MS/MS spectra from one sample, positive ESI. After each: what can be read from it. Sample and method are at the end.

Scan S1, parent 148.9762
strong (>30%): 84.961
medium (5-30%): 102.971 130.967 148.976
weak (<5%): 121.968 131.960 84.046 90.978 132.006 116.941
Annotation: Likely iron adduct ion: FeC2H7NO3+. (p = 0.96). RT 1.7 min.

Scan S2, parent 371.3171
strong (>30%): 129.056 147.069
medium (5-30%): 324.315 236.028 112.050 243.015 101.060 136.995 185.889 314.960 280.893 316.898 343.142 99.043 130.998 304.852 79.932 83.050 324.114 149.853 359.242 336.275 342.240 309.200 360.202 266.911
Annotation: Tentative composition C22H43O4+. Much of the strong signal is not assigned to this ion. RT 1.8 min.

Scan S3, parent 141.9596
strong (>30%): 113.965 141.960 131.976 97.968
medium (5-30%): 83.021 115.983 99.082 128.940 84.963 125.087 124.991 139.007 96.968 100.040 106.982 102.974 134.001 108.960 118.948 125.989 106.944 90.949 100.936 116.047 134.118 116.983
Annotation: Likely inorganic or metal-containing ion. (p = 0.65). RT 2.1 min.

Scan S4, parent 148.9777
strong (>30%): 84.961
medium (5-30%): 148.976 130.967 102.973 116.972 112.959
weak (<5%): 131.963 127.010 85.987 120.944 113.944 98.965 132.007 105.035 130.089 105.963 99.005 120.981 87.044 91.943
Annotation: Likely iron adduct ion: FeC2H7NO3+. (p = 0.96). RT 1.7 min.

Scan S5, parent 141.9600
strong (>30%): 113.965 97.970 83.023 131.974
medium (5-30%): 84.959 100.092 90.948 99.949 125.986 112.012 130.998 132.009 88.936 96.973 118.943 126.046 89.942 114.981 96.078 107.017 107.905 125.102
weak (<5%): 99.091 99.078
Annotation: Likely inorganic or metal-containing ion. (p = 0.80). RT 1.6 min.

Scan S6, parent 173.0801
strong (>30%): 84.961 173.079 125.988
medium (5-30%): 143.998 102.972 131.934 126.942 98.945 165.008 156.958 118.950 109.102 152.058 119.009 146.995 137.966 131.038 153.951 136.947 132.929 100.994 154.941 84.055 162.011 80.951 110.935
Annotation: Likely inorganic or metal-containing ion. A better scan would help confirm this. (p = 0.75). RT 2.0 min.

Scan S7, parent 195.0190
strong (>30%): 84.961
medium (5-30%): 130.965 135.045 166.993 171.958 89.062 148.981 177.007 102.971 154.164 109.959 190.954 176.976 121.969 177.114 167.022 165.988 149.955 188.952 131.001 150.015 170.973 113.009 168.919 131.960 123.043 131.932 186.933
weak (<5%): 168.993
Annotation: Likely inorganic or metal-containing ion. (p = 0.65). RT 1.8 min.

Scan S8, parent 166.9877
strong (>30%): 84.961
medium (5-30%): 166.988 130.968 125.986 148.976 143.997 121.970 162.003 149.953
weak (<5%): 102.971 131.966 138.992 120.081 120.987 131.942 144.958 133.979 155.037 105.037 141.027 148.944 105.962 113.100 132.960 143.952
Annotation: Likely inorganic or metal-containing ion. (p = 0.80). RT 1.8 min.

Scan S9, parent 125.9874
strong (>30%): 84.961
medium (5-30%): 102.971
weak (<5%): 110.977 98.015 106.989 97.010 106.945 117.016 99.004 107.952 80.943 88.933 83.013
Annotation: Likely calcium adduct ion: CaC3H4NO2+. (p = 0.65). RT 1.6 min.

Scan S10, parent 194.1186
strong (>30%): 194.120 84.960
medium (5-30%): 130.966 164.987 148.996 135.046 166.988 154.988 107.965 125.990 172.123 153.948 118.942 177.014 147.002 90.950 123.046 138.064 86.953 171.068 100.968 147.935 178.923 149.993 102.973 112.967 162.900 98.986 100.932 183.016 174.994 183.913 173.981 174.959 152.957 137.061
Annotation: Tentative composition C11H16NO2+. This spectrum alone may not be enough to confirm it. Much of the strong signal is not assigned to this ion. RT 1.6 min.

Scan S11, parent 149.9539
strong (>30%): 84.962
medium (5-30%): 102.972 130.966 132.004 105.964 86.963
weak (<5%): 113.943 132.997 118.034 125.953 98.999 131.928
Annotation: Likely inorganic or metal-containing ion. (p = 0.80). RT 1.6 min.

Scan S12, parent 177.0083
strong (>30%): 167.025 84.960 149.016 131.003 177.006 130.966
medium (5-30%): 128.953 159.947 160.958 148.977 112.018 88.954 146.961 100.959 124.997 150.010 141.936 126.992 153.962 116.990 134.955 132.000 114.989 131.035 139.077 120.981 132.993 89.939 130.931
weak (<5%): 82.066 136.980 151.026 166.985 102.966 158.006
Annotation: Likely iron adduct ion: FeC4H11NO3+. (p = 0.80). RT 1.7 min.

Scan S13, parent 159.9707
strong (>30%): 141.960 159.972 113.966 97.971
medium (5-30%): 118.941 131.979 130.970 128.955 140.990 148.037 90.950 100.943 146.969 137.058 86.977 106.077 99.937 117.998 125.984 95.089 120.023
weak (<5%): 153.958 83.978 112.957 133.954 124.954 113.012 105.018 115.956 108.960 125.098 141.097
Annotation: Likely inorganic or metal-containing ion. (p = 0.80). RT 1.7 min.

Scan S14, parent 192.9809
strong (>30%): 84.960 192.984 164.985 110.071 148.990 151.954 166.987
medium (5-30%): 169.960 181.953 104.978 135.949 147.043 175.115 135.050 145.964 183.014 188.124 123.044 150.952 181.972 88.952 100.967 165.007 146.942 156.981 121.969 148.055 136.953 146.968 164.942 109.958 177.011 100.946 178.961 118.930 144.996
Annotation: Likely inorganic or metal-containing ion. (p = 0.65). RT 1.9 min.

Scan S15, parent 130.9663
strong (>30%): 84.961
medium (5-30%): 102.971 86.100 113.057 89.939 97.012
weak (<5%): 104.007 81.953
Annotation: Likely inorganic or metal-containing ion. A better scan would help confirm this. (p = 0.78). RT 2.0 min.

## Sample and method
Organism or sample type: Mus musculus
MS platform: maXis 4G
Setting: germ-free
Dose: 10x dilution
Material: portal vein blood plasma
Extract: methanol
Data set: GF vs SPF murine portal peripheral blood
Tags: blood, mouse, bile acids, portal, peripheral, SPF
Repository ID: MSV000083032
